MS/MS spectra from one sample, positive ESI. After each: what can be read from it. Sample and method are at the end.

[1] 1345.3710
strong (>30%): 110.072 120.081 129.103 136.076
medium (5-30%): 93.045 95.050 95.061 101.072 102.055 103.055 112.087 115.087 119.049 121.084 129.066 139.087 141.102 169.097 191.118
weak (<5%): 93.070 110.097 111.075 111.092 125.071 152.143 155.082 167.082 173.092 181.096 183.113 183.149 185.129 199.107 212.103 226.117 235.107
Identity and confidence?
Fragments with one fitting formula: 129.066 C5H9N2O2+, 120.081 C8H10N+, 115.087 C5H11N2O+, 112.087 C5H10N3+, 110.072 C5H8N3+, 103.055 C8H7+, 102.055 C4H8NO2+, 101.072 C4H9N2O+, 95.061 C5H7N2+, 95.050 C6H7O+, 93.045 C5H5N2+. Often a marker: 120.081 (phenylalanine immonium), 110.072 (histidine immonium); isomers are possible. Retention time: 2.4 min.

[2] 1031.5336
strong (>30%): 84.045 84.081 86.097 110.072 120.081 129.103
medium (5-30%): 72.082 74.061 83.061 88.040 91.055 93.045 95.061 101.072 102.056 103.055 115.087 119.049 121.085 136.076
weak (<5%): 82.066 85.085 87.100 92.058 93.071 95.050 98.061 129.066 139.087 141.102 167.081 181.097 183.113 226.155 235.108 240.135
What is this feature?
Fragments with one fitting formula: 120.081 C8H10N+, 115.087 C5H11N2O+, 110.072 C5H8N3+, 103.055 C8H7+, 102.056 C4H8NO2+, 101.072 C4H9N2O+, 95.061 C5H7N2+, 93.045 C5H5N2+, 91.055 C7H7+, 88.040 C3H6NO2+, 86.097 C5H12N+, 84.081 C5H10N+, 84.045 C4H6NO+, 83.061 C4H7N2+, 74.061 C3H8NO+, 72.082 C4H10N+. Often a marker: 120.081 (phenylalanine immonium), 110.072 (histidine immonium), 91.055 (benzyl or tropylium); isomers are possible. Retention time: 2.4 min.

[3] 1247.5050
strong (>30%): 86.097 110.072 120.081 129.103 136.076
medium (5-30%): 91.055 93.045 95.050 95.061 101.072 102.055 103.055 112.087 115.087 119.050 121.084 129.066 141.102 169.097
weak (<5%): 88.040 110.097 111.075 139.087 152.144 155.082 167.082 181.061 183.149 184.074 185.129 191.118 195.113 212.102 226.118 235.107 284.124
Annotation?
Fragments with one fitting formula: 129.066 C5H9N2O2+, 120.081 C8H10N+, 115.087 C5H11N2O+, 112.087 C5H10N3+, 110.072 C5H8N3+, 103.055 C8H7+, 102.055 C4H8NO2+, 101.072 C4H9N2O+, 95.061 C5H7N2+, 95.050 C6H7O+, 93.045 C5H5N2+, 91.055 C7H7+, 86.097 C5H12N+. Often a marker: 120.081 (phenylalanine immonium), 110.072 (histidine immonium), 91.055 (benzyl or tropylium); isomers are possible. Retention time: 2.5 min.

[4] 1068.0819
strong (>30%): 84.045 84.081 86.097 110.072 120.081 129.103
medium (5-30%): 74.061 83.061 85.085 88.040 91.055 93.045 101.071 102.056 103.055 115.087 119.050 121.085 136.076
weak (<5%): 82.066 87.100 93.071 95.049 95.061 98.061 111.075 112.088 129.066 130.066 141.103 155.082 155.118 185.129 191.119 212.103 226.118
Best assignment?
Fragments with one fitting formula: 120.081 C8H10N+, 115.087 C5H11N2O+, 110.072 C5H8N3+, 103.055 C8H7+, 102.056 C4H8NO2+, 101.071 C4H9N2O+, 93.045 C5H5N2+, 91.055 C7H7+, 88.040 C3H6NO2+, 86.097 C5H12N+, 84.081 C5H10N+, 84.045 C4H6NO+, 83.061 C4H7N2+, 74.061 C3H8NO+. Often a marker: 120.081 (phenylalanine immonium), 110.072 (histidine immonium), 91.055 (benzyl or tropylium); isomers are possible. Retention time: 2.5 min.

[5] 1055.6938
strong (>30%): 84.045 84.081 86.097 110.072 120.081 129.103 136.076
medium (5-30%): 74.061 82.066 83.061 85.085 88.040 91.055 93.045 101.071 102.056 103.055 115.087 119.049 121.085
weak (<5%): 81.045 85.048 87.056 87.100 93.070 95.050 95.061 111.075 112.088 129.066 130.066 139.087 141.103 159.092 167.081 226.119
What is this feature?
Fragments with one fitting formula: 120.081 C8H10N+, 115.087 C5H11N2O+, 110.072 C5H8N3+, 103.055 C8H7+, 102.056 C4H8NO2+, 101.071 C4H9N2O+, 93.045 C5H5N2+, 91.055 C7H7+, 88.040 C3H6NO2+, 86.097 C5H12N+, 84.081 C5H10N+, 84.045 C4H6NO+, 83.061 C4H7N2+, 82.066 C5H8N+, 74.061 C3H8NO+. Often a marker: 120.081 (phenylalanine immonium), 110.072 (histidine immonium), 91.055 (benzyl or tropylium); isomers are possible. Retention time: 2.5 min.

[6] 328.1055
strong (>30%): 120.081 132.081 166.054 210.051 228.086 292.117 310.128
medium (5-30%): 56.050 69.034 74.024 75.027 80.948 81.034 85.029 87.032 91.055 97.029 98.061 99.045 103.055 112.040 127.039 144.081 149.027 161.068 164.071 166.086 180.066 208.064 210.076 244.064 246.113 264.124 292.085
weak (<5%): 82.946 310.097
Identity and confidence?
Losses from the precursor: C6H10O5 to 166.054. Fragments with one fitting formula: 144.081 C10H10N+, 132.081 C9H10N+, 127.039 C6H7O3+, 120.081 C8H10N+, 112.040 C5H6NO2+, 103.055 C8H7+, 99.045 C5H7O2+, 98.061 C5H8NO+, 97.029 C5H5O2+, 91.055 C7H7+, 85.029 C4H5O2+, 81.034 C5H5O+, 74.024 C2H4NO2+, 69.034 C4H5O+, 56.050 C3H6N+. Often a marker: 120.081 (phenylalanine immonium); isomers are possible. Retention time: 0.5 min.

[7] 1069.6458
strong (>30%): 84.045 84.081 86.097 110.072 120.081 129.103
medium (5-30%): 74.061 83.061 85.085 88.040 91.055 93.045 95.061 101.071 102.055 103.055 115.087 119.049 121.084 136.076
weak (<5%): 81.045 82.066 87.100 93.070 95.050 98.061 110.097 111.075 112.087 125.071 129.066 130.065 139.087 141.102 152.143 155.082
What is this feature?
Fragments with one fitting formula: 120.081 C8H10N+, 115.087 C5H11N2O+, 110.072 C5H8N3+, 103.055 C8H7+, 102.055 C4H8NO2+, 101.071 C4H9N2O+, 95.061 C5H7N2+, 93.045 C5H5N2+, 91.055 C7H7+, 88.040 C3H6NO2+, 86.097 C5H12N+, 84.081 C5H10N+, 84.045 C4H6NO+, 83.061 C4H7N2+, 74.061 C3H8NO+. Often a marker: 120.081 (phenylalanine immonium), 110.072 (histidine immonium), 91.055 (benzyl or tropylium); isomers are possible. Retention time: 2.4 min.

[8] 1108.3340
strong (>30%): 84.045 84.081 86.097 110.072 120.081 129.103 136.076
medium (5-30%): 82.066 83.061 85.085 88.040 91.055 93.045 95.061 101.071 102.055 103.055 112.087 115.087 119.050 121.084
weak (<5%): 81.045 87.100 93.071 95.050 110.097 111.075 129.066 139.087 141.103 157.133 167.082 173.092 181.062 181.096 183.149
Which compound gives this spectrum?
Fragments with one fitting formula: 120.081 C8H10N+, 115.087 C5H11N2O+, 112.087 C5H10N3+, 110.072 C5H8N3+, 103.055 C8H7+, 102.055 C4H8NO2+, 101.071 C4H9N2O+, 95.061 C5H7N2+, 93.045 C5H5N2+, 91.055 C7H7+, 88.040 C3H6NO2+, 86.097 C5H12N+, 84.081 C5H10N+, 84.045 C4H6NO+, 83.061 C4H7N2+, 82.066 C5H8N+. Often a marker: 120.081 (phenylalanine immonium), 110.072 (histidine immonium), 91.055 (benzyl or tropylium); isomers are possible. Retention time: 2.5 min.

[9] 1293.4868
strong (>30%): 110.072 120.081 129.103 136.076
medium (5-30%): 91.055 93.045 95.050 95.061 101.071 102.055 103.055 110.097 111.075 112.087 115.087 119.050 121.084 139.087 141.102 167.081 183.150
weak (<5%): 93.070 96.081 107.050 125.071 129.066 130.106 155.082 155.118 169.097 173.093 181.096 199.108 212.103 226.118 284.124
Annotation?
Fragments with one fitting formula: 120.081 C8H10N+, 115.087 C5H11N2O+, 112.087 C5H10N3+, 110.097 C7H12N+, 110.072 C5H8N3+, 103.055 C8H7+, 102.055 C4H8NO2+, 101.071 C4H9N2O+, 95.061 C5H7N2+, 95.050 C6H7O+, 93.045 C5H5N2+, 91.055 C7H7+. Often a marker: 120.081 (phenylalanine immonium), 110.072 (histidine immonium), 91.055 (benzyl or tropylium); isomers are possible. Retention time: 2.4 min.

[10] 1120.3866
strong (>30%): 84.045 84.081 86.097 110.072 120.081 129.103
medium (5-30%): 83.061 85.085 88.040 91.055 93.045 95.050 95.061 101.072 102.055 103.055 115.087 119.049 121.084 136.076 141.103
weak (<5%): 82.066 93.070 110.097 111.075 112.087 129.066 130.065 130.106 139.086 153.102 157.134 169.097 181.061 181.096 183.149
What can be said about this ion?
Fragments with one fitting formula: 120.081 C8H10N+, 115.087 C5H11N2O+, 110.072 C5H8N3+, 103.055 C8H7+, 102.055 C4H8NO2+, 101.072 C4H9N2O+, 95.061 C5H7N2+, 95.050 C6H7O+, 93.045 C5H5N2+, 91.055 C7H7+, 88.040 C3H6NO2+, 86.097 C5H12N+, 84.081 C5H10N+, 84.045 C4H6NO+, 83.061 C4H7N2+. Often a marker: 120.081 (phenylalanine immonium), 110.072 (histidine immonium), 91.055 (benzyl or tropylium); isomers are possible. Retention time: 2.4 min.

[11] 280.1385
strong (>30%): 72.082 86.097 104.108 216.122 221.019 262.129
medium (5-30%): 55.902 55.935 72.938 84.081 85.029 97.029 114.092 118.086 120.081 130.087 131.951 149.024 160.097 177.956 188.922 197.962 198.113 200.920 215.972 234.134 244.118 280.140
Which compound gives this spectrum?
Likely formula C11H21NO7 ([M+H]+, ion C11H22NO7+). (p = 0.96). Retention time: 0.6 min.
Ranked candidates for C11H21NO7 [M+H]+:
  N-(1-Deoxy-1-fructosyl)valine, CC(C)C(NCC1(O)OC(CO)C(O)C1O)C(=O)O (6%)
  N-(1-deoxy-fructopyranos-1-yl)-valine betaine, CC(C)C(NCC1(O)OCC(O)C(O)C1O)C(=O)O (6%)
  CC(C)C(NC(C=O)C(O)C(O)C(O)CO)C(=O)O (5%)
  CC(C)C(NCC(=O)C(O)C(O)C(O)CO)C(=O)O (5%)
  something else (78%)
Peaks:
  72.082 C4H10N+
  84.081 C5H10N+ (loss of C6H12O7)
  85.029 C4H5O2+ (loss of C7H17NO5)
  86.097 C5H12N+ (loss of C6H10O7)
  97.029 C5H5O2+ (loss of C6H17NO5)
  104.108 C5H14NO+ (loss of C6H8O6)
  114.092 C6H12NO+ (loss of C5H10O6)
  118.086 C5H12NO2+ (loss of C6H10O5)
  120.081 C8H10N+ (loss of C3H12O7)
  130.087 C6H12NO2+ (loss of C5H10O5)
  149.024 C8H5O3+ (loss of C3H17NO4)
  160.097 C7H14NO3+ (loss of C4H8O4)
  198.113 C10H16NO3+ (loss of CH6O4)
  234.134 C10H20NO5+ (loss of CH2O2)
  262.129 C11H20NO6+ (loss of H2O)
  280.140 precursor

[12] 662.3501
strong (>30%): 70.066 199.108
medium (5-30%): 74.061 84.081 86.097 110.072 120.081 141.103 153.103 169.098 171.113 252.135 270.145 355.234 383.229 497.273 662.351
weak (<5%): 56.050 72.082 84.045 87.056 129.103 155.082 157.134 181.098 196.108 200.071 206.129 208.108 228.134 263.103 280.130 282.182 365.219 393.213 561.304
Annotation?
Best ion formula, uncertain: C31H48N7O9+. (p = 0.52). Retention time: 2.3 min.
Peaks:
  70.066 C4H8N+
  74.061 C3H8NO+
  84.045 C4H6NO+
  84.081 C5H10N+
  86.097 C5H12N+
  110.072 C5H8N3+
  120.081 C8H10N+
  129.103 C6H13N2O+
  141.103 C7H13N2O+
  153.103 C8H13N2O+
  157.134 C8H17N2O+
  169.098 C8H13N2O2+
  171.113 C8H15N2O2+
  199.108 C9H15N2O3+
  200.071 C12H10NO2+
  252.135 C12H18N3O3+
  270.145 C12H20N3O4+
  280.130 C13H18N3O4+
  282.182 C14H24N3O3+
  355.234 C16H35O8+
  497.273 C22H37N6O7+ (loss of C9H11NO2)
  662.351 precursor

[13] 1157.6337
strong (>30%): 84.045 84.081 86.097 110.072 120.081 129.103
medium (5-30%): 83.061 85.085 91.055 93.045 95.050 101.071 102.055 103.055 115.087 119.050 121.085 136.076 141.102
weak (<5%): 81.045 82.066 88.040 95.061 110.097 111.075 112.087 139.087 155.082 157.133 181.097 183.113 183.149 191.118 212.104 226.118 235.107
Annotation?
Fragments with one fitting formula: 120.081 C8H10N+, 115.087 C5H11N2O+, 110.072 C5H8N3+, 103.055 C8H7+, 102.055 C4H8NO2+, 101.071 C4H9N2O+, 95.050 C6H7O+, 93.045 C5H5N2+, 91.055 C7H7+, 86.097 C5H12N+, 84.081 C5H10N+, 84.045 C4H6NO+, 83.061 C4H7N2+. Often a marker: 120.081 (phenylalanine immonium), 110.072 (histidine immonium), 91.055 (benzyl or tropylium); isomers are possible. Retention time: 2.4 min.

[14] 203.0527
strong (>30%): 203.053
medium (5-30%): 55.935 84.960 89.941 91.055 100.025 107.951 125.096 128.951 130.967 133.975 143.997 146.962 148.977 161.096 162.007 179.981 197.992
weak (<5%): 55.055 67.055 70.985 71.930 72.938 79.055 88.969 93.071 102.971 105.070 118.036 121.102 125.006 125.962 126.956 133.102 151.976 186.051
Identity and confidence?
Reads as inorganic or metal-containing ion. (p = 0.80). Retention time: 1.8 min.

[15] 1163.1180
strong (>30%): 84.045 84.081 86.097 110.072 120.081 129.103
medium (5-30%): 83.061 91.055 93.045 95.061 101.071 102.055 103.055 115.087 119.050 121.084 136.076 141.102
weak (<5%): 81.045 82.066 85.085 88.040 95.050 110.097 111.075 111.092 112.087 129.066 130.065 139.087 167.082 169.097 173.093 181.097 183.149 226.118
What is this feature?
Fragments with one fitting formula: 120.081 C8H10N+, 115.087 C5H11N2O+, 110.072 C5H8N3+, 103.055 C8H7+, 102.055 C4H8NO2+, 101.071 C4H9N2O+, 95.061 C5H7N2+, 93.045 C5H5N2+, 91.055 C7H7+, 86.097 C5H12N+, 84.081 C5H10N+, 84.045 C4H6NO+, 83.061 C4H7N2+. Often a marker: 120.081 (phenylalanine immonium), 110.072 (histidine immonium), 91.055 (benzyl or tropylium); isomers are possible. Retention time: 2.5 min.

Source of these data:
Source: Mus musculus
Acquired on: Q Exactive Plus
Study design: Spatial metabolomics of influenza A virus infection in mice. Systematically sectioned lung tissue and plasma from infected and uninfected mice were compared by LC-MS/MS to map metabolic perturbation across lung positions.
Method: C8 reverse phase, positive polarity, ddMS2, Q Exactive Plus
Treatment: influenza A virus infection
Latitude and longitude as deposited: 35.19 N, 97.44 W
Health: influenza
Material: plasma
Extract: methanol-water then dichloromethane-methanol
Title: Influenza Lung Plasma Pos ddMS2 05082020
